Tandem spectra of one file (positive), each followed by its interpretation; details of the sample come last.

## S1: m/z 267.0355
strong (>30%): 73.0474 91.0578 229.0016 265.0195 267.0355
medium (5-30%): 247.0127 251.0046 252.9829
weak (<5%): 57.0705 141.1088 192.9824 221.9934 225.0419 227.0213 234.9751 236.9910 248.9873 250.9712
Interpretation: Likely metal adduct ion. A better scan would help confirm this. Confidence 0.95. Retention time: 0.1 min.

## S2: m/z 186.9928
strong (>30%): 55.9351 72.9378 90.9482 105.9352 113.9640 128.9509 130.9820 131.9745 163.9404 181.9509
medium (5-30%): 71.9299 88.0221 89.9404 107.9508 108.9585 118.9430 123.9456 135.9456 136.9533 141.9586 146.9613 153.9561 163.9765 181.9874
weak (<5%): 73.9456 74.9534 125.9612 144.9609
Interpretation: Likely inorganic or metal-containing ion. Confidence 0.80. Retention time: 0.3 min.

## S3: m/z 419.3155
strong (>30%): 57.0706 [C4H9+] 71.0861 [C5H11+] 85.1018 [C6H13+] 149.0235 [C8H5O3+]
medium (5-30%): 220.7787
weak (<5%): 50.9848 62.0874 133.0444 178.9458 339.0994
Interpretation: Ion C26H43O4+, likely [M+H]+ of C26H42O4; structure open. Class: Benzene and substituted derivatives. Confidence 0.97. Retention time: 0.2 min.
Possible structures for C26H42O4 [M+H]+ (probability): Diisononyl phthalate, CC(C)CCCCCCOC(=O)c1ccccc1C(=O)OCCCCCCC(C)C: 0.30; Bis(3,5,5-trimethylhexyl) phthalate, CC(CCOC(=O)c1ccccc1C(=O)OCCC(C)CC(C)(C)C)CC(C)(C)C: 0.05; bis(2,4-dimethylheptyl) benzene-1,2-dicarboxylate, CCCC(C)CC(C)COC(=O)c1ccccc1C(=O)OCC(C)CC(C)CCC: 0.03; not listed: 0.62

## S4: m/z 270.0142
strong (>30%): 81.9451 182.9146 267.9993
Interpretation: Probably not a sample metabolite as such: magnesium adduct ion, MgC14H7O3Na+. A better scan would help confirm this. Confidence 0.94. Retention time: 0.1 min.

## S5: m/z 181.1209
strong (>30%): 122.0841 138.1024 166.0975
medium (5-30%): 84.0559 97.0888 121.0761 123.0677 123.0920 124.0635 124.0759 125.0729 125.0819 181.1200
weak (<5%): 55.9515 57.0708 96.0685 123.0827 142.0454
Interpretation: By mass alone: 166.0975 C8H12N3O+, 138.1024 C7H12N3+, 125.0819 C5H9N4+, 124.0759 C7H10NO+, 123.0920 C7H11N2+, 121.0761 C7H9N2+, 84.0559 C3H6N3+. Retention time: 0.1 min.

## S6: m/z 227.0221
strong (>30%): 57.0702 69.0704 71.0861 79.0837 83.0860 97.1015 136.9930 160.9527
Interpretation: Likely siloxane background ion. A better scan would help confirm this. Confidence 0.93. Retention time: 0.2 min.

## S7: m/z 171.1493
strong (>30%): 72.0450 [C3H6NO+] 89.0714 [C3H9N2O+] 171.1493 [C9H19N2O+ (precursor)]
medium (5-30%): 83.0861 [C6H11+]
weak (<5%): 55.0551 69.0705 [C5H9+] 116.9661 130.9667 141.9699 144.9608 148.9768
Interpretation: Ion C9H19N2O+, likely [M+H]+ of C9H18N2O; structure open. Confidence 0.89. Retention time: 0.4 min.
Possible structures for C9H18N2O [M+H]+ (probability): 3-Cyclohexyl-1,1-dimethylurea, CN(C)C(=O)NC1CCCCC1: 0.14; not listed: 0.86

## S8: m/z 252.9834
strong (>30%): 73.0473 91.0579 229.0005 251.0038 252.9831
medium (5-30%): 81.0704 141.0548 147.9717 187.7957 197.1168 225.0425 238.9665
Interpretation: Likely metal adduct ion. Confidence 0.91. Retention time: 0.3 min.

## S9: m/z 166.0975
strong (>30%): 125.0712 [C6H9N2O+] 166.0976 [C8H12N3O+ (precursor)]
weak (<5%): 126.1344
Interpretation: Composition C8H12N3O+; not identified further. A better scan would help confirm this. Confidence 0.95. Retention time: 0.1 min.

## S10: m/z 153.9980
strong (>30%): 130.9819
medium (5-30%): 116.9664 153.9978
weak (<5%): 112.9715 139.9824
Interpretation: Likely inorganic or metal-containing ion. Confidence 0.80. Retention time: 0.3 min.

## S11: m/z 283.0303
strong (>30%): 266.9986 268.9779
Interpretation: Likely inorganic or metal-containing ion. Confidence 0.80. Retention time: 0.1 min.

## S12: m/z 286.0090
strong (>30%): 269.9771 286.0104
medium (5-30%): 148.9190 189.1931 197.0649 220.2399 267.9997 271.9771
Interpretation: Likely inorganic or metal-containing ion. A better scan would help confirm this. Confidence 0.78. Retention time: 0.1 min.

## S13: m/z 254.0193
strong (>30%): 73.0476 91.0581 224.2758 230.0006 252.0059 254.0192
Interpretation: Likely metal adduct ion. A better scan would help confirm this. Confidence 0.92. Retention time: 0.2 min.

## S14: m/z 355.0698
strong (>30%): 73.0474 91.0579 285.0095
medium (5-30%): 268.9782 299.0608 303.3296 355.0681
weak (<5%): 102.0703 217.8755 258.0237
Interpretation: Likely siloxane background ion. Confidence 0.95. Retention time: 0.2 min.

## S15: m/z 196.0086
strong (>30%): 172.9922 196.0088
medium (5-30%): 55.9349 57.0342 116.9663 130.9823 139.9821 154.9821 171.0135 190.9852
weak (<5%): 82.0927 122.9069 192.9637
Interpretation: Likely inorganic or metal-containing ion. Confidence 0.80. Retention time: 0.4 min.

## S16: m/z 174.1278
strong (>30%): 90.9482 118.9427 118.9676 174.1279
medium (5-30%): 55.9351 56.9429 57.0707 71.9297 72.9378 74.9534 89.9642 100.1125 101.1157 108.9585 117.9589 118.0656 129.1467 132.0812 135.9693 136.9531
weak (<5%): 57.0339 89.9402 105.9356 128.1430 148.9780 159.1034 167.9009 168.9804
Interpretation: Composition C12H16N+; not identified further. A better scan would help confirm this. Some main peaks are unassigned, so the spectrum may be mixed. Retention time: 0.3 min.

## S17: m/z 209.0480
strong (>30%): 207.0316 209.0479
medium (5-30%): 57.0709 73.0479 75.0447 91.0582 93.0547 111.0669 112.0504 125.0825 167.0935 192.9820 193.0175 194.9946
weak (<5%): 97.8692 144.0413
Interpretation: Likely metal adduct ion. Confidence 0.97. Retention time: 0.1 min.

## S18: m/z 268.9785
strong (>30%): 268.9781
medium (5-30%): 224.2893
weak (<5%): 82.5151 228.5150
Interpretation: Likely inorganic or metal-containing ion. A better scan would help confirm this. Confidence 0.78. Retention time: 0.3 min.

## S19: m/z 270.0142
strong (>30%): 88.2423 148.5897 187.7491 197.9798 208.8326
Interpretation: Probably not a sample metabolite as such: magnesium adduct ion, MgC14H7O3Na+. A better scan would help confirm this. Confidence 0.94. Retention time: 0.3 min.

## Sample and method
Mass spectrometer: Q Exactive HF
Preparation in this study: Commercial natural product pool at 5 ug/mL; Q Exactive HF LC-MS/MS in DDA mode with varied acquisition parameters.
Dose: 5 ug/mL
Material: commercial natural products pool
Method: DDA, NCE 30
Data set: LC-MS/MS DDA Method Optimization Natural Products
Tags: Natural compounds, Parameters, DDA
Repository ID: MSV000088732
